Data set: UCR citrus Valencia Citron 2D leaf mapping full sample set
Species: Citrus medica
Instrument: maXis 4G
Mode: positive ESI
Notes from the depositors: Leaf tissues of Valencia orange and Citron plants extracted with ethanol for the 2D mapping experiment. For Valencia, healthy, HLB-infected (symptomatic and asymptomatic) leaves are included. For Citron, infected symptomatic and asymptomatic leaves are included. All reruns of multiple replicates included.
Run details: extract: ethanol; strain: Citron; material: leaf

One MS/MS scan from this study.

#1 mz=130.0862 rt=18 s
84.0439; 8 = C4H6NO+ loss of C2H6O / 84.0805; 36 = C5H10N+ loss of CH2O2 / 89.0382; 7 / 97.0297; 4 / 111.0420; 4 / 112.0769; 8 / 130.0864; 100 = C6H12NO2+ precursor
Result: C6H12NO2+; most likely C6H11NO2 as [M+H]+. No structure assigned. A better scan would help confirm this.
